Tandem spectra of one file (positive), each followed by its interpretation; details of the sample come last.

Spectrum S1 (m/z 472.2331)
strong (>30%): 81.034 [C5H5O+] 88.040 [C3H6NO2+] 95.086 [C7H11+] 123.081 [C8H11O+] 135.044 [C8H7O2+] 229.122 [C15H17O2+]
medium (5-30%): 79.055 [C6H7+] 81.071 [C6H9+] 86.097 [C5H12N+] 91.055 [C7H7+] 93.070 [C7H9+] 95.050 [C6H7O+] 105.070 [C8H9+] 107.049 [C7H7O+] 120.081 [C8H10N+] 133.065 [C9H9O+] 138.092 [C8H12NO+] 145.065 [C10H9O+] 159.080 [C11H11O+] 173.060 [C11H9O2+] 187.112 [C13H15O+] 201.128 [C14H17O+] 216.123 [C10H18NO4+] 238.104 257.117 [C16H17O3+] 275.128 [C16H19O4+] 340.137 426.211
Interpretation: Tentative composition C26H34NO7+. Confidence 0.83. Elutes at 715 s.

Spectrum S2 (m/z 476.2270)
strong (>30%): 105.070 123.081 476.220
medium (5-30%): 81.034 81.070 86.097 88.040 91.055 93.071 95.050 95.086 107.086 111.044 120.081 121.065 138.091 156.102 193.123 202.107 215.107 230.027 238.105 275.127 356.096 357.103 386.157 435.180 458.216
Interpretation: Losses from the precursor: H2O to 458.216. Small ions: 156.102 C8H14NO2+, 138.091 C8H12NO+, 123.081 C8H11O+, 121.065 C8H9O+, 120.081 C8H10N+, 111.044 C6H7O2+, 107.086 C8H11+, 105.070 C8H9+, 95.086 C7H11+, 95.050 C6H7O+, 93.071 C7H9+, 91.055 C7H7+, 88.040 C3H6NO2+, 86.097 C5H12N+, 81.070 C6H9+, 81.034 C5H5O+. Possible markers: 120.081 (phenylalanine immonium), 91.055 (benzyl or tropylium). Candidate ion formulas, none certain: C23H35NNaO8+, score 0.13. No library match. Elutes at 715 s.

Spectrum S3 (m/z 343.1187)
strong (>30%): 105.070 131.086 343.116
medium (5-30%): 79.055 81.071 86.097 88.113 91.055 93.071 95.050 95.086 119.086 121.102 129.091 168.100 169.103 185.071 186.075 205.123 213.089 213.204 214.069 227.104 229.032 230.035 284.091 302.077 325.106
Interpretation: Small ions: 131.086 C10H11+, 129.091 C7H13O2+, 121.102 C9H13+, 119.086 C9H11+, 105.070 C8H9+, 95.086 C7H11+, 95.050 C6H7O+, 93.071 C7H9+, 91.055 C7H7+, 88.113 C5H14N+, 86.097 C5H12N+, 81.071 C6H9+, 79.055 C6H7+. Candidate ion formulas, none certain: C17H21ClN2NaO2+, score 0.10. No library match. Elutes at 716 s.

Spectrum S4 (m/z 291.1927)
strong (>30%): 105.070 [C8H9+] 209.071 233.081 247.133
medium (5-30%): 79.055 [C6H7+] 81.071 [C6H9+] 91.055 [C7H7+] 93.070 [C7H9+] 95.050 [C6H7O+] 95.086 [C7H11+] 99.008 [C4H3O3+] 107.086 [C8H11+] 117.070 [C9H9+] 119.086 [C9H11+] 121.065 [C8H9O+] 121.101 [C9H13+] 131.086 [C10H11+] 133.101 [C10H13+] 145.101 [C11H13+] 147.081 [C10H11O+] 149.096 [C10H13O+] 159.117 [C12H15+] 161.096 171.065 181.076 219.138 275.124 275.202
Interpretation: Tentative composition C16H28NaO3+. Possibly formed in the source. Confidence 0.58. Elutes at 716 s.

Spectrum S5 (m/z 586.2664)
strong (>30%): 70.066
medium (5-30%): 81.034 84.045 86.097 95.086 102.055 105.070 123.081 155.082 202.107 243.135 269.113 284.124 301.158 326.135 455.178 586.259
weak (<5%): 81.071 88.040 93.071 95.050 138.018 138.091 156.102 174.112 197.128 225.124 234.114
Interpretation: Small ions: 155.082 C7H11N2O2+, 123.081 C8H11O+, 105.070 C8H9+, 102.055 C4H8NO2+, 95.086 C7H11+, 86.097 C5H12N+, 84.045 C4H6NO+, 70.066 C4H8N+. Possible markers: 70.066 (proline immonium). Candidate ion formulas, none certain: C32H36N5O6+, score 0.10. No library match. Elutes at 718 s.

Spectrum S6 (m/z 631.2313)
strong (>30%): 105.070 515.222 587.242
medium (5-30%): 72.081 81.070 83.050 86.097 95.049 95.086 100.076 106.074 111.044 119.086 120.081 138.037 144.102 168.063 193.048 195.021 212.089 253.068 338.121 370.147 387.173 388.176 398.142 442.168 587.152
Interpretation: Losses from the precursor: CO2 to 587.242. Small ions: 144.102 C7H14NO2+, 120.081 C8H10N+, 119.086 C9H11+, 111.044 C6H7O2+, 105.070 C8H9+, 100.076 C5H10NO+, 95.086 C7H11+, 95.049 C6H7O+, 86.097 C5H12N+, 81.070 C6H9+, 72.081 C4H10N+. No formula scored well. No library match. Elutes at 720 s.

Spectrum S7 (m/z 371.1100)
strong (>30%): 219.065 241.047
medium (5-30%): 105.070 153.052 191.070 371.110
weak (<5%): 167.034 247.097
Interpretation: Candidate ion formulas, none certain: C18H20NaO7+, score 0.65. The first would be C18H20O7 as [M+Na]+. If C18H20NaO7+: fragments: 241.047 C12H10NaO4+, 219.065 C12H11O4+, 191.070 C11H11O3+, 153.052 C6H10NaO3+, 105.070 C8H9+. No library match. Elutes at 721 s.

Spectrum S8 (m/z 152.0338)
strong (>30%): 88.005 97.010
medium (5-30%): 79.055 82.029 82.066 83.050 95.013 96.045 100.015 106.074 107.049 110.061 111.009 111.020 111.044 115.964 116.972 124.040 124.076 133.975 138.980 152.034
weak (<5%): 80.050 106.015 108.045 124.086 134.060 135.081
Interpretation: Tentative composition C7H6NO3+. The call may need more than this one scan. Much of the strong signal is not assigned to this ion. Elutes at 722 s.

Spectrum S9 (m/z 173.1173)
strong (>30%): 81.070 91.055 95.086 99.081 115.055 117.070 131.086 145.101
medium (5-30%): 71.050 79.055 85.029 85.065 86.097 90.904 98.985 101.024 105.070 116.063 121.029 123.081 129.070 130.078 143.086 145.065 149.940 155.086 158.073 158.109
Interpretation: C9H17O3+; most likely C9H16O3 as [M+H]+. No structure assigned. Elutes at 724 s.

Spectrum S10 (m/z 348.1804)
strong (>30%): 105.070 [C8H9+] 136.053 [C8H8O2+•] 149.060 [C9H9O2+] 170.045 [C7H8NO4+]
medium (5-30%): 79.055 [C6H7+] 81.070 [C6H9+] 91.055 [C7H7+] 93.070 [C7H9+] 95.050 [C6H7O+] 95.086 [C7H11+] 106.074 121.065 [C8H9O+] 123.081 [C8H11O+] 124.112 [C8H14N+] 137.060 [C8H9O2+] 147.044 [C9H7O2+] 148.048 152.035 [C7H6NO3+] 180.066 [C9H10NO3+] 194.045 [C9H8NO4+] 206.117 [C12H16NO2+] 208.060 [C10H10NO4+] 220.069 230.118 [C14H16NO2+] 236.056 [C11H10NO5+] 248.128 [C14H18NO3+] 266.129 314.138 [C18H20NO4+]
Interpretation: C19H26NO5+; most likely C19H25NO5 as [M+H]+. No structure assigned. Confidence 0.84. Elutes at 726 s.

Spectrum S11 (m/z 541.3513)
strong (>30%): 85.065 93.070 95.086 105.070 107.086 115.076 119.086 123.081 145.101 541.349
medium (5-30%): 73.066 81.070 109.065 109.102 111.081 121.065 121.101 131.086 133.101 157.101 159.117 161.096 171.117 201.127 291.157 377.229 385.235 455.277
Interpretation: Small ions: 171.117 C13H15+, 161.096 C11H13O+, 159.117 C12H15+, 157.101 C12H13+, 145.101 C11H13+, 133.101 C10H13+, 131.086 C10H11+, 123.081 C8H11O+, 121.101 C9H13+, 121.065 C8H9O+, 119.086 C9H11+, 115.076 C6H11O2+, 111.081 C7H11O+, 109.102 C8H13+, 109.065 C7H9O+, 107.086 C8H11+, 105.070 C8H9+, 95.086 C7H11+, 93.070 C7H9+, 85.065 C5H9O+, 81.070 C6H9+. Candidate ion formulas, none certain: C26H54O9P+, score 0.09. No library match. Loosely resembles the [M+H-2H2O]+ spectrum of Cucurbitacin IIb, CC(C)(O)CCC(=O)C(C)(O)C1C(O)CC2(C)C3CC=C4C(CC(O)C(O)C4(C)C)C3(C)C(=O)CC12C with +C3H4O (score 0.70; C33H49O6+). Elutes at 728 s.

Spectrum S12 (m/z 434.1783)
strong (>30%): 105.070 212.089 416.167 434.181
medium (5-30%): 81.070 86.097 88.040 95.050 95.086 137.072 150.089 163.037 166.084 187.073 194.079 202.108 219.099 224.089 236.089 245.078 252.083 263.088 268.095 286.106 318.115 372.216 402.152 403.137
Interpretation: Losses from the precursor: CH5N to 403.137, CH4O to 402.152. Candidate ion formulas, none certain: C18H24N7O6+, score 0.63. The first would be C18H23N7O6 as [M+H]+. If C18H24N7O6+: assigned ions: 416.167 C18H22N7O5+, 403.137 C17H19N6O6+, 402.152 C17H20N7O5+, 268.095 C12H10N7O+, 263.088 C10H11N6O3+, 245.078 C10H9N6O2+, 224.089 C7H10N7O2+, 219.099 C9H11N6O+, 202.108 C9H16NO4+, 187.073 C8H7N6+, 137.072 C7H9N2O+, 105.070 C8H9+, 95.086 C7H11+, 95.050 C6H7O+, 88.040 C3H6NO2+, 86.097 C5H12N+, 81.070 C6H9+. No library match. Elutes at 729 s.

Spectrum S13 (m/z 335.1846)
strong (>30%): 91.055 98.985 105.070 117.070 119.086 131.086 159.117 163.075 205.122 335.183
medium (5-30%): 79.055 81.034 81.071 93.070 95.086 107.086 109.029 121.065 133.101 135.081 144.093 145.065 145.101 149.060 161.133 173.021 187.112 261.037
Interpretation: Small ions: 161.133 C12H17+, 159.117 C12H15+, 145.101 C11H13+, 135.081 C9H11O+, 133.101 C10H13+, 131.086 C10H11+, 121.065 C8H9O+, 119.086 C9H11+, 117.070 C9H9+, 109.029 C6H5O2+, 107.086 C8H11+, 105.070 C8H9+, 95.086 C7H11+, 93.070 C7H9+, 91.055 C7H7+, 81.071 C6H9+, 81.034 C5H5O+, 79.055 C6H7+. Possible markers: 91.055 (benzyl or tropylium). No formula scored well. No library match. Elutes at 729 s.

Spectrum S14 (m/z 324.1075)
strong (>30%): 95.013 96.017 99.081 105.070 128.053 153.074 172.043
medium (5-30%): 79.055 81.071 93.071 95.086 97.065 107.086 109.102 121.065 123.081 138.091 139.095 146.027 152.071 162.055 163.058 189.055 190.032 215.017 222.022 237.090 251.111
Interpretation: Losses from the precursor: C6H10O5 to 162.055. Small ions: 152.071 C8H10NO2+, 123.081 C8H11O+, 121.065 C8H9O+, 109.102 C8H13+, 107.086 C8H11+, 105.070 C8H9+, 99.081 C6H11O+, 97.065 C6H9O+, 95.086 C7H11+, 95.013 C5H3O2+, 93.071 C7H9+, 81.071 C6H9+, 79.055 C6H7+. No formula scored well. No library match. Elutes at 732 s.

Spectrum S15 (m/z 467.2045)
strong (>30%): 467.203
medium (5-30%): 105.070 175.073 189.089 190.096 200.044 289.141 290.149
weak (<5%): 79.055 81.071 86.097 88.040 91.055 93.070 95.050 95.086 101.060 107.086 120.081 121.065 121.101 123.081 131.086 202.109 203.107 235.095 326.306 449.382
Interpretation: Small ions: 131.086 C10H11+, 123.081 C8H11O+, 121.101 C9H13+, 121.065 C8H9O+, 120.081 C8H10N+, 107.086 C8H11+, 105.070 C8H9+, 101.060 C5H9O2+, 95.086 C7H11+, 95.050 C6H7O+, 93.070 C7H9+, 91.055 C7H7+, 88.040 C3H6NO2+, 86.097 C5H12N+, 79.055 C6H7+. No formula scored well. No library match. Elutes at 733 s.

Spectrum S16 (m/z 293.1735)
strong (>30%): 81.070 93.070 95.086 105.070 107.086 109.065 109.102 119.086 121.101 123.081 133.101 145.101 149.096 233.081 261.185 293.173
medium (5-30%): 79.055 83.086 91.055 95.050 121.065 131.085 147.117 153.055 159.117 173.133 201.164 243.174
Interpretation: Losses from the precursor: C6H10O4 to 147.117. Small ions: 173.133 C13H17+, 159.117 C12H15+, 153.055 C8H9O3+, 149.096 C10H13O+, 147.117 C11H15+, 145.101 C11H13+, 133.101 C10H13+, 131.085 C10H11+, 123.081 C8H11O+, 121.101 C9H13+, 121.065 C8H9O+, 119.086 C9H11+, 109.102 C8H13+, 109.065 C7H9O+, 107.086 C8H11+, 105.070 C8H9+, 95.086 C7H11+, 95.050 C6H7O+, 93.070 C7H9+, 91.055 C7H7+, 83.086 C6H11+, 81.070 C6H9+, 79.055 C6H7+. Possible markers: 91.055 (benzyl or tropylium). No formula scored well. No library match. Elutes at 734 s.

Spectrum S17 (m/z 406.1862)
strong (>30%): 105.070 [C8H9+] 138.019 [C6H4NO3+] 138.055 [C7H8NO2+] 198.112 [C10H16NO3+] 220.133 [C13H18NO2+] 282.097 [C13H16NO6+] 334.165 [C18H24NO5+] 364.176 [C19H26NO6+] 406.184 [precursor]
medium (5-30%): 72.081 [C4H10N+] 81.070 [C6H9+] 86.097 [C5H12N+] 95.050 [C6H7O+] 95.086 [C7H11+] 97.065 [C6H9O+] 109.065 [C7H9O+] 112.040 [C5H6NO2+] 137.060 [C8H9O2+] 156.029 [C6H6NO4+] 156.066 [C7H10NO3+] 157.086 [C8H13O3+] 220.097 [C12H14NO3+] 242.102 [C11H16NO5+] 248.092 [C13H14NO4+] 272.116 308.112 344.183 350.100
Interpretation: C21H28NO7+; most likely C21H27NO7 as [M+H]+. No structure assigned. Confidence 0.84. Elutes at 734 s.

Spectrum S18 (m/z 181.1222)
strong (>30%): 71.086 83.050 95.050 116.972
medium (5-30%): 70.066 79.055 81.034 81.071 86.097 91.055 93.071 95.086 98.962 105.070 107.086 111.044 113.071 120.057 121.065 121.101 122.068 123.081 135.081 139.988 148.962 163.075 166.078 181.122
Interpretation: Losses from the precursor: C2H6O to 135.081, C2H4O2 to 121.101. Small ions: 135.081 C9H11O+, 123.081 C8H11O+, 121.101 C9H13+, 121.065 C8H9O+, 113.071 C5H9N2O+, 111.044 C6H7O2+, 107.086 C8H11+, 105.070 C8H9+, 95.086 C7H11+, 95.050 C6H7O+, 93.071 C7H9+, 91.055 C7H7+, 86.097 C5H12N+, 83.050 C5H7O+, 81.071 C6H9+, 81.034 C5H5O+, 79.055 C6H7+, 71.086 C5H11+. Possible markers: 86.097 (leucine or isoleucine immonium). No formula scored well. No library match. Elutes at 735 s.

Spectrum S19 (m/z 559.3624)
strong (>30%): 83.050 [C5H7O+] 93.070 [C7H9+] 95.086 [C7H11+] 99.081 [C6H11O+] 105.070 [C8H9+] 107.086 [C8H11+] 109.102 [C8H13+] 119.086 [C9H11+] 121.101 [C9H13+] 123.081 [C8H11O+] 133.101 [C10H13+] 161.096 [C11H13O+] 173.132 [C13H17+]
medium (5-30%): 81.070 [C6H9+] 95.050 [C6H7O+] 109.065 [C7H9O+] 111.081 [C7H11O+] 121.065 [C8H9O+] 123.117 [C9H15+] 127.112 [C8H15O+] 131.086 [C10H11+] 137.096 [C9H13O+] 143.086 [C11H11+] 145.101 [C11H13+] 147.117 [C11H15+] 159.117 [C12H15+] 163.112 [C11H15O+] 219.138 [C14H19O2+]
Interpretation: Tentative composition C33H51O7+. Confidence 0.90. Elutes at 736 s.

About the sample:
Study organism: Streptomyces
Mass spectrometer: Q Exactive
Genotype: wild type
Extract: methanol
Data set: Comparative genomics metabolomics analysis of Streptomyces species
